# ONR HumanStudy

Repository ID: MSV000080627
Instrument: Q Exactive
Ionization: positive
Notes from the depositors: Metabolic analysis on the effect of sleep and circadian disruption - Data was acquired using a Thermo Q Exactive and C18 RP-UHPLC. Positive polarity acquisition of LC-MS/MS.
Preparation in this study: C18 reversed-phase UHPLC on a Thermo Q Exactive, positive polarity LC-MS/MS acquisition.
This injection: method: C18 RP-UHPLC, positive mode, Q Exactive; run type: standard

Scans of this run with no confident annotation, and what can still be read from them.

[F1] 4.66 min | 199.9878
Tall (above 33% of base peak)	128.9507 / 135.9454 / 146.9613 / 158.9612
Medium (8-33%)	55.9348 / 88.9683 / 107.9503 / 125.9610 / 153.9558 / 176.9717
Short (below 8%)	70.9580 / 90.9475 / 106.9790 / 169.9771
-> Likely inorganic or metal-containing ion. Estimated probability 0.80.

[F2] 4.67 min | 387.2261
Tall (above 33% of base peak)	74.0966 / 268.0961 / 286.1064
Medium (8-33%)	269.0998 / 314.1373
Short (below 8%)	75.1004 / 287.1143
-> C22H31N2O4+; most likely C22H30N2O4 as [M+H]+. No structure assigned. Estimated probability 0.90.
Peak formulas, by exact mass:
314.1373: C18H20NO4+ (C4H11N lost)
286.1064: C16H16NO4+
74.0966: C4H12N+

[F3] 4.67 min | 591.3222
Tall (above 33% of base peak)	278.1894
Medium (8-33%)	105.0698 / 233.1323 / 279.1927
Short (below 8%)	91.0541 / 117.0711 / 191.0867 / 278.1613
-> Tentative composition C38H43N2O4+. Estimated probability 0.71.
Peak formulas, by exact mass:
278.1894: C20H24N+
233.1323: C18H17+
105.0698: C8H9+
91.0541: C7H7+

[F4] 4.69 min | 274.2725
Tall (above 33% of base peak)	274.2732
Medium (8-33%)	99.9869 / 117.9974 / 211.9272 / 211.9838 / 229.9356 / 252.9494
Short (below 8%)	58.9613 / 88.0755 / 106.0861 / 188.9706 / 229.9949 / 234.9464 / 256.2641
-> Ion formula C16H36NO2+; adduct and structure open.

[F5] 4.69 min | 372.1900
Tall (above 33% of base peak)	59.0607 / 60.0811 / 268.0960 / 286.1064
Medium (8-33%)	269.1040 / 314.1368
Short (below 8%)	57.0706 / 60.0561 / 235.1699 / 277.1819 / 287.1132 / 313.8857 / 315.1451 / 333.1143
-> Tentative formulas, best first: C20H26N3O4+ (80% of fragment height).

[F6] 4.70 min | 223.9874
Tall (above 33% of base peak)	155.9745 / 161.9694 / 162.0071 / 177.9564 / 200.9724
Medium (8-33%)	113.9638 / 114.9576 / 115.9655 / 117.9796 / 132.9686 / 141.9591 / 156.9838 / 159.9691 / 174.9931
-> Likely inorganic or metal-containing ion. Estimated probability 0.80.

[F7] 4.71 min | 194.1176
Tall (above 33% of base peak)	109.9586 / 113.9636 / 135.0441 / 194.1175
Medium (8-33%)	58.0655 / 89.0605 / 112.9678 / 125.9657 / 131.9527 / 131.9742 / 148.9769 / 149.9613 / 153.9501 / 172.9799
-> Tentative composition C11H16NO2+. Some main peaks are unassigned, so the spectrum may be mixed.

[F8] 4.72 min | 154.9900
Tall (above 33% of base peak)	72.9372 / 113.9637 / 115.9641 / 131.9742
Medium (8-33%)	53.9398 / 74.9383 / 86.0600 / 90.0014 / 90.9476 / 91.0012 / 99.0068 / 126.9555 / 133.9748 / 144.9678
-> Likely inorganic or metal-containing ion. Estimated probability 0.80.

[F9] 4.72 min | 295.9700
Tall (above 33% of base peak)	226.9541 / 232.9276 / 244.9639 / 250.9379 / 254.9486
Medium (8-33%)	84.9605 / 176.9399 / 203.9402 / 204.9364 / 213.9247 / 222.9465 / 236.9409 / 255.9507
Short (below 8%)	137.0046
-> Likely inorganic or metal-containing ion. Estimated probability 0.80.

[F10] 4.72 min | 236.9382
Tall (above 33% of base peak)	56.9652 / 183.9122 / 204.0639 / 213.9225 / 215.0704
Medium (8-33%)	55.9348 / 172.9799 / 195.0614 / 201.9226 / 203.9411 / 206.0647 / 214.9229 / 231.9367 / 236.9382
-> Likely inorganic or metal-containing ion. Estimated probability 0.80.

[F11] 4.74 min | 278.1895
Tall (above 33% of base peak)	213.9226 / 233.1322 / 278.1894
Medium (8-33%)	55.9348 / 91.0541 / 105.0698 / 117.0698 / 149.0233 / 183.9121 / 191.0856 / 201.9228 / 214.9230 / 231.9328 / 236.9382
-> Ion formula C20H24N+; adduct and structure open.

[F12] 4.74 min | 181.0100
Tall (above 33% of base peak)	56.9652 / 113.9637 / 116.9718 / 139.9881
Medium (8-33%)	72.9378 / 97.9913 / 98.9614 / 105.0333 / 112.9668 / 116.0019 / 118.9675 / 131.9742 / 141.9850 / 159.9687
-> Likely inorganic or metal-containing ion. Estimated probability 0.80.

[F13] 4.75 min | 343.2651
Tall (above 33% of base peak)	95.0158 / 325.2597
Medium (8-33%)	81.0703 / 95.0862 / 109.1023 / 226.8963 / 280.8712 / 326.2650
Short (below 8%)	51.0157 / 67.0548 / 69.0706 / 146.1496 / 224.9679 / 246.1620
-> Tentative composition C20H39O2S+. Estimated probability 0.62.
Structure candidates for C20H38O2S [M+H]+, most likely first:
CCCCCC=CCC=CCCCCCCCCS(=O)CCO (in silico) (16%)
not listed (84%)
Peak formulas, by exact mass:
95.0862: C7H11+
95.0158: C2H7O2S+
81.0703: C6H9+
69.0706: C5H9+
67.0548: C5H7+

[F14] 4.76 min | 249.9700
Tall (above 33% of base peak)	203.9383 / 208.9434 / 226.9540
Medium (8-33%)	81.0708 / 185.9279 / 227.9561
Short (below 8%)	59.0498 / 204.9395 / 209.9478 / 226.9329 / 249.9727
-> Likely inorganic or metal-containing ion. Estimated probability 0.80.

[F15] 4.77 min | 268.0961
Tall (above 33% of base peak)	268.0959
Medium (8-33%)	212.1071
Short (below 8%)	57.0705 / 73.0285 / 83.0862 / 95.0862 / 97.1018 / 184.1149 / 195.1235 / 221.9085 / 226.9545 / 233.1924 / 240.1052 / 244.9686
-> Tentatively Coumarin 343, O=C(O)c1cc2cc3c4c(c2oc1=O)CCCN4CCC3 (C16H15NO4, [M+H-H2O]+).

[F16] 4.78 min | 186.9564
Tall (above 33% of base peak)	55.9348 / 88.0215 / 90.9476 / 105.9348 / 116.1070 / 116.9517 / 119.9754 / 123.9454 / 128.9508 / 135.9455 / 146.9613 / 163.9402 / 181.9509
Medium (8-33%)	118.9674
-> Likely inorganic or metal-containing ion. Estimated probability 0.80.

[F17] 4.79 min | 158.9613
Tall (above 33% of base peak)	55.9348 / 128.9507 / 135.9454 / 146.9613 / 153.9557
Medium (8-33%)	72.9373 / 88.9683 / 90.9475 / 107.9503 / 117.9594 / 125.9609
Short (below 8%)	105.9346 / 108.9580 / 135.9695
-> Likely inorganic or metal-containing ion. Estimated probability 0.80.

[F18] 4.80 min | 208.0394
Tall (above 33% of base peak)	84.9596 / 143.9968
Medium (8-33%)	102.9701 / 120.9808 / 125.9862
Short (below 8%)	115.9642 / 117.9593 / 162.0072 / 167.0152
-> Probably not a sample metabolite as such: calcium adduct ion, CaC7H10N3O2+. Estimated probability 0.80.

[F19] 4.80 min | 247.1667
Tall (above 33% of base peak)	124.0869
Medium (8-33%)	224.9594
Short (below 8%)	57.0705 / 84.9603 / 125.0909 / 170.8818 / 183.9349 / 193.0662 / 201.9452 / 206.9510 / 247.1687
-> Tentative composition C12H19N6+. This scan alone may not settle the call. Estimated probability 0.76.
Peak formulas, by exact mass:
247.1687: precursor
124.0869: C6H10N3+
57.0705: C4H9+

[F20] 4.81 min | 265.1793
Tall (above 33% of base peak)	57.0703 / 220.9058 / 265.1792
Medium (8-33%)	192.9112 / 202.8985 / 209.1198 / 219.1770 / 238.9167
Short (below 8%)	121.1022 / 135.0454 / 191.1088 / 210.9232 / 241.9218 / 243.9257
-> Tentative composition C16H25O3+. This spectrum alone may not be enough to confirm it.

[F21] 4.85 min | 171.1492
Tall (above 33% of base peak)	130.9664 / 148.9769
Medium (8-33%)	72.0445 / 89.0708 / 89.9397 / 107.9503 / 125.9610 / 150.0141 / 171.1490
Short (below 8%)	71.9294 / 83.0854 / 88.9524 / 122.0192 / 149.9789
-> Tentative composition C9H19N2O+. Some main peaks are unassigned, so the spectrum may be mixed.

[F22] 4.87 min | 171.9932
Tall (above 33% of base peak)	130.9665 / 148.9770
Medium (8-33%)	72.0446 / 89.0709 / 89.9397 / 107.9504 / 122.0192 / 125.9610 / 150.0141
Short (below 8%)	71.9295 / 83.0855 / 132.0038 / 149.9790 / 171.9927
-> Likely inorganic or metal-containing ion. Estimated probability 0.80.

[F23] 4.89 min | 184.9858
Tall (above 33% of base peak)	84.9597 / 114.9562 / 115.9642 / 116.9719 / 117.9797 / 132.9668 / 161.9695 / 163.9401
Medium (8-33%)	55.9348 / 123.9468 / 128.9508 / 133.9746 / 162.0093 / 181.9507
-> Likely inorganic or metal-containing ion. Estimated probability 0.80.

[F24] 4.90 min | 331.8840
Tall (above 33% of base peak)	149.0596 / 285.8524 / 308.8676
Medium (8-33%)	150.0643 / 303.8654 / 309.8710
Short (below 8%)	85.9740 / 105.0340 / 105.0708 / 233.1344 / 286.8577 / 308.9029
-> Likely inorganic or metal-containing ion. Estimated probability 0.80.

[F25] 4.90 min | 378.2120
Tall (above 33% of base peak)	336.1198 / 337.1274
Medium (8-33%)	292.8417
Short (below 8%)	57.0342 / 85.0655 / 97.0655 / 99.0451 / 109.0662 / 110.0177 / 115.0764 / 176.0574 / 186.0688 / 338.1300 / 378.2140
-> Tentative composition C17H32NO8+. This spectrum alone may not be enough to confirm it. Some main peaks are unassigned, so the spectrum may be mixed.

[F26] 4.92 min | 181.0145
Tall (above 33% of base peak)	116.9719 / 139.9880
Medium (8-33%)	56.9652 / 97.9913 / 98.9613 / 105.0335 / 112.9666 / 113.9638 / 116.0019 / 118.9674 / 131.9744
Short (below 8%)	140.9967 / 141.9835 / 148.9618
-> Likely inorganic or metal-containing ion. Estimated probability 0.80.

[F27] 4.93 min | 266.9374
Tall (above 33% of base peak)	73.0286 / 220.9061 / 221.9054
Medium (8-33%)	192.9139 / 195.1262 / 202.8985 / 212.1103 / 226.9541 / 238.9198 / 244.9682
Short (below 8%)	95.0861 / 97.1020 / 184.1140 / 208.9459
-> Likely inorganic or metal-containing ion. Estimated probability 0.80.

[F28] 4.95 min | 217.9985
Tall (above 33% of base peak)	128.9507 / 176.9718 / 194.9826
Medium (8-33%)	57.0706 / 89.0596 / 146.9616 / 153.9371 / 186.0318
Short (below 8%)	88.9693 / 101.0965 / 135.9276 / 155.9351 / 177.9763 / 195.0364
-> Likely inorganic or metal-containing ion. Estimated probability 0.80.

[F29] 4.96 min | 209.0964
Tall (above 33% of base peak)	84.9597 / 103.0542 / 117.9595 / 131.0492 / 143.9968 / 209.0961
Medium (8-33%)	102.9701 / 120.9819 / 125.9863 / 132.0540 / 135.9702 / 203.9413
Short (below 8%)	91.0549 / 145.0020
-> C15H13O+; most likely C15H12O as [M+H]+. No structure assigned. Some main peaks are unassigned, so the spectrum may be mixed.
